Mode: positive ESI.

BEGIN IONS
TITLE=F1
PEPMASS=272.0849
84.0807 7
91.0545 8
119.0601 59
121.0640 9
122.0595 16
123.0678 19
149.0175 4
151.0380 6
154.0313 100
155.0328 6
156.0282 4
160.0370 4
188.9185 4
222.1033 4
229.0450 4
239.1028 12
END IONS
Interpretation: Tentatively Cc1c(CSc2nc3ccccc3[nH]2)[nH]ccc1=O (C14H13N3OS, [M+H]+). Likely class: Benzimidazoles. RT = 2.5 min.
Annotated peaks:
  91.0545 C7H7+
  119.0601 C7H7N2+
  122.0595 C7H8NO+
  123.0678 C7H9NO+•
  154.0313 C7H8NOS+
  222.1033 C14H12N3+ (H2OS lost)
Structure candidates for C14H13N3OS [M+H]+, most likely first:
  Cc1c(CSc2nc3ccccc3[nH]2)[nH]ccc1=O (69%)
  not listed (31%)

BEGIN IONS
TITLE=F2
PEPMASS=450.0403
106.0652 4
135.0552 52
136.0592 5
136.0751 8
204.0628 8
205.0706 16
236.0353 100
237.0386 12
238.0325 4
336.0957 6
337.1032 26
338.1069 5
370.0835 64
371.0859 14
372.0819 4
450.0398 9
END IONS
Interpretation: Tentatively Cc1c(OCC(F)(F)F)ccnc1CSc1nc2ccc(OS(=O)(=O)O)cc2[nH]1 or a related isomer (C16H14F3N3O5S2, [M+H]+). Likely class: Benzimidazoles. RT = 2.7 min.
Annotated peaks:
  135.0552 C7H7N2O+
  136.0751 C8H10NO+
  336.0957 C16H13F3N3O2+
  337.1032 C16H14F3N3O2+•
  370.0835 C16H15F3N3O2S+ (SO3 lost)
  450.0398 C16H15F3N3O5S2+ (precursor)
Structure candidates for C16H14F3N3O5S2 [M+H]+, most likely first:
  Cc1c(OCC(F)(F)F)ccnc1CSc1nc2ccc(OS(=O)(=O)O)cc2[nH]1 (39%)
  Cc1c(OCC(F)(F)F)ccnc1CSc1nc2c(OS(=O)(=O)O)cccc2[nH]1 (29%)
  not listed (32%)

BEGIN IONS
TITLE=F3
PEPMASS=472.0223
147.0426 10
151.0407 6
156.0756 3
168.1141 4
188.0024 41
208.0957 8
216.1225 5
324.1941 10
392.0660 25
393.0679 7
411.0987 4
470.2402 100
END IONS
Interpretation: Tentative composition C16H14F3N3NaO5S2+. RT = 2.7 min
